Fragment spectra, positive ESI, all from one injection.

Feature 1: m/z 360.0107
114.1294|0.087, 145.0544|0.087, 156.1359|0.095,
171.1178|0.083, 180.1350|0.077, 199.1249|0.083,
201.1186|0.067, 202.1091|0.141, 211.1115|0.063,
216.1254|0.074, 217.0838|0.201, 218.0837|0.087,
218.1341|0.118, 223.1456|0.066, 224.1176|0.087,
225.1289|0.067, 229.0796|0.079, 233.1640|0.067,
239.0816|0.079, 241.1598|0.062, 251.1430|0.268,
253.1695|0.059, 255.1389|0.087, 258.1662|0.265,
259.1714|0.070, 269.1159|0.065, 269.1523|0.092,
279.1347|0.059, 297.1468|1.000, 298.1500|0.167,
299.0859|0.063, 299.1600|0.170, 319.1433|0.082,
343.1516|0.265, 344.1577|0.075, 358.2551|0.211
No confident match or formula. Elutes at 212 s.

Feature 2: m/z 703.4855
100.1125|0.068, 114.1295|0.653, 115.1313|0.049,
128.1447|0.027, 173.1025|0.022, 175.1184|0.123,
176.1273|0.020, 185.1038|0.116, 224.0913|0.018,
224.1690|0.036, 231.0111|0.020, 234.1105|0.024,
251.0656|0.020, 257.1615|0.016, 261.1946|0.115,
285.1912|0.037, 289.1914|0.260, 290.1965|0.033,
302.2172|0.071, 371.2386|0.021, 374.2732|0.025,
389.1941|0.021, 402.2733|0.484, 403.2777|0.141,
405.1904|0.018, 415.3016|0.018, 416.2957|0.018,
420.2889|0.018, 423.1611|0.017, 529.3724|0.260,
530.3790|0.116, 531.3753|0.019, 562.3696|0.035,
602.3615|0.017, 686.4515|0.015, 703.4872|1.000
Ion formula probably C36H63N8O6+. Elutes at 212 s.
Peak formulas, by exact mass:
100.1125 C6H14N+
175.1184 C6H15N4O2+
185.1038 C7H13N4O2+
289.1914 C17H25N2O2+
529.3724 C25H49N6O6+ loss of C11H14N2
530.3790 C25H50N6O6+•
562.3696 C28H48N7O5+ loss of C8H15NO
703.4872 C36H63N8O6+ (precursor)
Ranked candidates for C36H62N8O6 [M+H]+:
0.17 CCC(C)C(C(=O)NC(CCCN=C(N)N)C(=O)O)N(C)C(=O)C(CC(C)C)NC(=O)C(Cc1ccccc1)NC(=O)C(CC(C)C)N(C)C
0.83 something else

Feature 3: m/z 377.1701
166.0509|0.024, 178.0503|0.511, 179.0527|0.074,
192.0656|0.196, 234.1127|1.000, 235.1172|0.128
Likely formula C19H24N2O6 ([M+H]+, ion C19H25N2O6+). Likely class: Carboxylic acids and derivatives. Elutes at 213 s.
Peak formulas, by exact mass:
178.0503 C9H8NO3+ loss of C10H17NO3
192.0656 C10H10NO3+ loss of C9H15NO3
234.1127 C13H16NO3+ loss of C6H9NO3
Ranked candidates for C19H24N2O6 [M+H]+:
0.18 CC(C)CC(C(=O)N1CCCC1C(=O)O)N1Cc2c(O)cc(O)cc2C1=O (in silico)
0.82 something else

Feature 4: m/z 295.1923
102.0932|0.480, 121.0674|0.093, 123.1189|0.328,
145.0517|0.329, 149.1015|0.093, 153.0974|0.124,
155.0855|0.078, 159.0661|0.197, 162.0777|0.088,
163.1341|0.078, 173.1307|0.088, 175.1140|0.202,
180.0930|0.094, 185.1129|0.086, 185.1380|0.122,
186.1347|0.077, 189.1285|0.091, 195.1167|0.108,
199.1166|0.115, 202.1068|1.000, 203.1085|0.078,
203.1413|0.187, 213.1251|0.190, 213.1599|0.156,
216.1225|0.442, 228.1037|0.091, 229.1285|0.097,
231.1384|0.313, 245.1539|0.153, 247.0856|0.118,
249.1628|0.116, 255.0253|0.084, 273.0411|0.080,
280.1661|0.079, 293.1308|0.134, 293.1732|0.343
Small ions: 163.1341 C8H19O3+. Elutes at 217 s.

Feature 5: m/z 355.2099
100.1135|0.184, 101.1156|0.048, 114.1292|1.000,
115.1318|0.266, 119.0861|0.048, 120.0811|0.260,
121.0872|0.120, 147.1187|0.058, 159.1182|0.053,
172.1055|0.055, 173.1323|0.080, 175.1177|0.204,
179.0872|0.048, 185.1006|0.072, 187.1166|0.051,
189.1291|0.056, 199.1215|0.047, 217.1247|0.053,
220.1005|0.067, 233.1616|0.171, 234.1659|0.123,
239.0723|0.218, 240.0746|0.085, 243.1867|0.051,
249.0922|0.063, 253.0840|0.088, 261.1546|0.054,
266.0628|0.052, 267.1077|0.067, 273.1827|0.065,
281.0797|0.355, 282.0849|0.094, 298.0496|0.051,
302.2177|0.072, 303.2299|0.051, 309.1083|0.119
Small ions: 173.1323 C13H17+, 120.0811 C8H10N+. Possible markers: 120.0811 (phenylalanine immonium). Elutes at 217 s.

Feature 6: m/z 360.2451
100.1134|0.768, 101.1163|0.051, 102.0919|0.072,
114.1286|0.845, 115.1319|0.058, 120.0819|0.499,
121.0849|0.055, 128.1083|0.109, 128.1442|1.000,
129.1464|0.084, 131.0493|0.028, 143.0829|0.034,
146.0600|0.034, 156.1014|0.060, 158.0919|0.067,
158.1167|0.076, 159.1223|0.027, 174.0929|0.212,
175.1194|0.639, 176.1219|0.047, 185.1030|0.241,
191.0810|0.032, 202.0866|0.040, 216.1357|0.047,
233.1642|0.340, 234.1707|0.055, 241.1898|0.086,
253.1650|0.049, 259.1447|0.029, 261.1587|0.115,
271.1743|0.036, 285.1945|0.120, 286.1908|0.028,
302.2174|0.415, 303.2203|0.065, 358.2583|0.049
Small ions: 158.0919 C6H12N3O2+, 128.1442 C8H18N+, 120.0819 C8H10N+, 114.1286 C7H16N+, 102.0919 C5H12NO+. Possible markers: 120.0819 (phenylalanine immonium). Elutes at 222 s.

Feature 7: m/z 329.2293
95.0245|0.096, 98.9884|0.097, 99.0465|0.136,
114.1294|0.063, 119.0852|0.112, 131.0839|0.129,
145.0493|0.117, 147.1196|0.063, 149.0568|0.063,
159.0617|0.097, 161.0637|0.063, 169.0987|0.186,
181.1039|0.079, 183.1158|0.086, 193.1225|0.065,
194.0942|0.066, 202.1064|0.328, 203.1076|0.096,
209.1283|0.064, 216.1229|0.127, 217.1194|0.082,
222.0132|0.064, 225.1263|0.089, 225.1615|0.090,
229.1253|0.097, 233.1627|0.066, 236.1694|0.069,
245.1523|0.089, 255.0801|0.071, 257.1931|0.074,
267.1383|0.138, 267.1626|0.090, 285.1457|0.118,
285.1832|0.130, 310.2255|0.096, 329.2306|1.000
Small ions: 119.0852 C9H11+, 95.0245 C4H3N2O+. Elutes at 223 s.

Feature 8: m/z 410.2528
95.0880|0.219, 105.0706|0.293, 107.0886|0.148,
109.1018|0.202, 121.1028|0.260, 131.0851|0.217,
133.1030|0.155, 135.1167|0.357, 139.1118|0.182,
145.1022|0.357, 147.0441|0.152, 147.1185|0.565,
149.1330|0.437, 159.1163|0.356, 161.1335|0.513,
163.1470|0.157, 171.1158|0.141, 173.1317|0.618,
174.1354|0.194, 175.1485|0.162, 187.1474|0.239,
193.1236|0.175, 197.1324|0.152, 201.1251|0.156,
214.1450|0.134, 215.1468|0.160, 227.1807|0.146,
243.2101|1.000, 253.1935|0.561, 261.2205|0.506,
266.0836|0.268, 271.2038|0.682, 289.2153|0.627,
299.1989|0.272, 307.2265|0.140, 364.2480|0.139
Ion formula probably C22H36NO6+. Elutes at 223 s.
Peak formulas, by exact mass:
105.0706 C8H9+
109.1018 C8H13+
131.0851 C10H11+
135.1167 C10H15+
139.1118 C9H15O+
145.1022 C11H13+
147.0441 C9H7O2+
149.1330 C11H17+
159.1163 C12H15+
161.1335 C12H17+
175.1485 C13H19+
193.1236 C12H17O2+
197.1324 C15H17+
214.1450 C11H20NO3+ loss of C11H16O3
227.1807 C17H23+ loss of C5H13NO6
243.2101 C18H27+ loss of C4H9NO6
261.2205 C18H29O+ loss of C4H7NO5
289.2153 C19H29O2+ loss of C3H7NO4
307.2265 C19H31O3+ loss of C3H5NO3
364.2480 C21H34NO4+ loss of CH2O2

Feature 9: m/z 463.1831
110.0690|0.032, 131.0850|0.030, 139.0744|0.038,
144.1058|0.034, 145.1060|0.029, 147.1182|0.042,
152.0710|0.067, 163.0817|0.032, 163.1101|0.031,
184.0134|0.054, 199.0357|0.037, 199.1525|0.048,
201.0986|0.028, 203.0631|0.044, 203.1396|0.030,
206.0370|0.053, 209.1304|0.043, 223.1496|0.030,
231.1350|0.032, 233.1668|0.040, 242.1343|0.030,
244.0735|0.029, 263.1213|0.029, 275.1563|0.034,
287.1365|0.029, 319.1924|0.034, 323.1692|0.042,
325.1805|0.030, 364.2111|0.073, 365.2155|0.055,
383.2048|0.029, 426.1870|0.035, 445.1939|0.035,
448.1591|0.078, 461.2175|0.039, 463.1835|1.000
Likely Diferuloyl putrescine, COc1cc(C=CC(=O)NCCCCNC(=O)C=Cc2ccc(O)c(OC)c2)ccc1O (C24H28N2O6, [M+Na]+). Likely class: Cinnamic acids and derivatives. Another ion of the same compound would help confirm this. Elutes at 224 s.
Peak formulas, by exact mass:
131.0850 C10H11+
152.0710 C8H10NO2+
163.1101 C9H16NaO+
184.0134 C9H5NaO3+•
199.0357 C7H7N2O5+
203.0631 C5H12N2NaO5+
203.1396 C9H19N2O3+
223.1496 C17H19+
244.0735 C15H11NNaO+
263.1213 C8H20N2NaO6+
275.1563 C19H19N2+ loss of C5H9NaO6
287.1365 C14H20N2NaO3+ loss of C10H8O3
325.1805 C21H25O3+ loss of C3H3N2NaO3
448.1591 C23H25N2NaO6+•
463.1835 C24H28N2NaO6+ (precursor)

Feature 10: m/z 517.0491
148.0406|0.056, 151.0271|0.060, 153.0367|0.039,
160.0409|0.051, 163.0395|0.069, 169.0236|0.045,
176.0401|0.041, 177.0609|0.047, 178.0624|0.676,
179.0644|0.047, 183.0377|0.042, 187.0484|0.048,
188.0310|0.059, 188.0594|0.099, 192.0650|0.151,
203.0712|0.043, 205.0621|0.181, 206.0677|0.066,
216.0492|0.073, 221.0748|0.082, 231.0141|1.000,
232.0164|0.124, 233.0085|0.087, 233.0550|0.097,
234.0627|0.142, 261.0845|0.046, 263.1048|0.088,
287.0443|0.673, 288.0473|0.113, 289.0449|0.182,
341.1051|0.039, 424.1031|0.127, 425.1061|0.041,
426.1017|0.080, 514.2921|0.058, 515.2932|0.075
Likely formula C20H21ClN2O8S2 ([M+H]+, ion C20H22ClN2O8S2+). Likely class: Phenols. Elutes at 224 s.
Peak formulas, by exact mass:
151.0271 C4H8ClN2O2+
163.0395 C9H7O3+
178.0624 C7H13ClNO2+
187.0484 C4H12ClN2O4+
192.0650 C10H10NO3+
203.0712 C12H11O3+
216.0492 C12H10NOS+
221.0748 C11H13N2OS+
234.0627 C9H16NO2S2+
424.1031 C19H21ClN2O7+•
Ranked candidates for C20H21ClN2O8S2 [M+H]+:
0.41 COc1ccc(C2SSC34CC5(O)C(Cl)C=CC(O)C5ON3C(=O)C2NC4=O)c(O)c1OC
0.07 COc1cc(C2SSC34CC5(O)C(Cl)C=CC(O)C5ON3C(=O)C2NC4=O)cc(O)c1OC
0.06 COc1cc(OC)c(O)c(C2SSC34CC5(O)C(Cl)C=CC(O)C5ON3C(=O)C2NC4=O)c1
0.46 something else

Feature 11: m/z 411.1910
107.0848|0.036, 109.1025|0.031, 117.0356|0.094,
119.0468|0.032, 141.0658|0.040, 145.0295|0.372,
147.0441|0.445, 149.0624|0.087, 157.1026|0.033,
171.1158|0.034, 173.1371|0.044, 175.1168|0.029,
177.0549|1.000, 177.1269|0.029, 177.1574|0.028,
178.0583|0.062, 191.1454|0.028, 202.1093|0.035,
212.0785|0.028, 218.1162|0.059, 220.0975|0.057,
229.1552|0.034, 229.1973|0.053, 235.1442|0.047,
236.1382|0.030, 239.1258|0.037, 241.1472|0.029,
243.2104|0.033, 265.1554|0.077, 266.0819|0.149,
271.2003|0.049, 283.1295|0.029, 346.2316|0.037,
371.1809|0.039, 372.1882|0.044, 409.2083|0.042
Likely COc1cc(C=CC(=O)NCCCCNC(=O)C=Cc2ccc(O)cc2)ccc1O (C23H26N2O5, [M+H]+). Likely class: Cinnamic acids and derivatives. Elutes at 225 s.
Peak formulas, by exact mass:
141.0658 C6H9N2O2+
145.0295 C9H5O2+
147.0441 C9H7O2+ coumaroyl acylium
177.0549 C10H9O3+ feruloyl acylium
220.0975 C12H14NO3+ loss of C11H13NO2
235.1442 C13H19N2O2+ loss of C10H8O3
265.1554 C14H21N2O3+ loss of C9H6O2
266.0819 C16H12NO3+ loss of C7H15NO2
Ranked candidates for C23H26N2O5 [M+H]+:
0.75 COc1cc(C=CC(=O)NCCCCNC(=O)C=Cc2ccc(O)cc2)ccc1O
0.25 something else

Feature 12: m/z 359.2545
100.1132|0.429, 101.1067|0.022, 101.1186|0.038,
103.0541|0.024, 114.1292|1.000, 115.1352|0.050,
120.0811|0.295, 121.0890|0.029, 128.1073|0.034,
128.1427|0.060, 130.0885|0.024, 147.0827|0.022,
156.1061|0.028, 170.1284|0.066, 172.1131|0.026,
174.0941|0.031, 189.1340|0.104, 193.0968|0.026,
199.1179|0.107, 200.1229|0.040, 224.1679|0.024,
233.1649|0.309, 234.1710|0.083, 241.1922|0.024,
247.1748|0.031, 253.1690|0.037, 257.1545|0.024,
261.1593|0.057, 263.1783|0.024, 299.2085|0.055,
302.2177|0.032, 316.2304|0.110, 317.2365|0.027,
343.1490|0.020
Small ions: 170.1284 C8H16N3O+, 128.1427 C8H18N+, 120.0811 C8H10N+. Possible markers: 120.0811 (phenylalanine immonium). Elutes at 228 s.

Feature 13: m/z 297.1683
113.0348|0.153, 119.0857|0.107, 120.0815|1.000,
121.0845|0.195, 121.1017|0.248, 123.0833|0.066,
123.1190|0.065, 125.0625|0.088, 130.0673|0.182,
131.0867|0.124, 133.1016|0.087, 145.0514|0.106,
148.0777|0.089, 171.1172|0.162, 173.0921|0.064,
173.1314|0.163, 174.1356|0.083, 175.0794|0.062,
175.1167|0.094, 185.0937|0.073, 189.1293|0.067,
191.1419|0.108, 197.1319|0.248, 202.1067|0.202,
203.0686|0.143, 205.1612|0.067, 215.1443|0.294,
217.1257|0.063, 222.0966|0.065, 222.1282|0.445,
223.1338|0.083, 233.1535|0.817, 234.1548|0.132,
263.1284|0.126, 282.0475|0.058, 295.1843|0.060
Losses from the precursor: CH2O2 + H2O to 233.1535. Small ions: 171.1172 C13H15+, 133.1016 C10H13+, 121.1017 C9H13+, 120.0815 C8H10N+, 119.0857 C9H11+. Possible markers: 120.0815 (phenylalanine immonium). Elutes at 231 s.

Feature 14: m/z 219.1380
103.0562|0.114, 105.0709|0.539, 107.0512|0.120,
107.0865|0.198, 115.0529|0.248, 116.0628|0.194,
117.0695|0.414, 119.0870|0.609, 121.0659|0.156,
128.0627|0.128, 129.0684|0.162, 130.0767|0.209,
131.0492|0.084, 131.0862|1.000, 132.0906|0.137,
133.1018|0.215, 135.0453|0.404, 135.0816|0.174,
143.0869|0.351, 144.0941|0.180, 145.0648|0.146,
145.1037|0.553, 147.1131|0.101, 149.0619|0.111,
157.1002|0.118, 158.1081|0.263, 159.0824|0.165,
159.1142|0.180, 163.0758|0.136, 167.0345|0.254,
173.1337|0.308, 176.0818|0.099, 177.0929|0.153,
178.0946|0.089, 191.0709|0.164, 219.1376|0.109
Likely formula C14H18O2 ([M+H]+, ion C14H19O2+). Elutes at 232 s.
Peak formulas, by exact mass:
105.0709 C8H9+ loss of C6H10O2
107.0865 C8H11+ loss of C6H8O2
116.0628 C9H8+•
117.0695 C9H9+ loss of C5H10O2
121.0659 C8H9O+ loss of C6H10O
128.0627 C10H8+•
131.0492 C9H7O+ loss of C5H12O
131.0862 C10H11+ loss of C4H8O2
133.1018 C10H13+ loss of C4H6O2
135.0453 C8H7O2+ loss of C6H12
135.0816 C9H11O+ loss of C5H8O
144.0941 C11H12+•
145.0648 C10H9O+ loss of C4H10O
163.0758 C10H11O2+ loss of C4H8
173.1337 C13H17+ loss of CH2O2
219.1376 C14H19O2+ (precursor)

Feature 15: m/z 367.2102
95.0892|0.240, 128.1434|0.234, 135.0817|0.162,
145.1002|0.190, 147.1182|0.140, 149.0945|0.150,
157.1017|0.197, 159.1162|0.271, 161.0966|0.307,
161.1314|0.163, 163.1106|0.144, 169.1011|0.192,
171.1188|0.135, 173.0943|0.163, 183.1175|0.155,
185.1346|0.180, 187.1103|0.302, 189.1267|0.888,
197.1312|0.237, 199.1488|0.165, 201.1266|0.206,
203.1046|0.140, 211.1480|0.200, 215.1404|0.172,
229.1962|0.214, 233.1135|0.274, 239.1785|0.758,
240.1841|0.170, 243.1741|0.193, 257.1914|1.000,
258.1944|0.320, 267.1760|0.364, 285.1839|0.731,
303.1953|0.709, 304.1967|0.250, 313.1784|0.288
Losses from the precursor: 3 H2O to 313.1784, CH2O2 + H2O to 303.1953. Small ions: 169.1011 C13H13+, 159.1162 C12H15+, 157.1017 C12H13+, 128.1434 C8H18N+. Elutes at 234 s.

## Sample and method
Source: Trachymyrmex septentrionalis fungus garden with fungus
Instrument: maXis
Study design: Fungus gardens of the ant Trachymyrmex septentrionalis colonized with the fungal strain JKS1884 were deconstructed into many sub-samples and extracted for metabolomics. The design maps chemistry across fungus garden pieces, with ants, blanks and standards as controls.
Sample: strain: JKS1884; extract: dichloromethane-methanol 2:1; material: fungus garden; method: C18 reverse phase, ESI positive, maXis Q-TOF
Project: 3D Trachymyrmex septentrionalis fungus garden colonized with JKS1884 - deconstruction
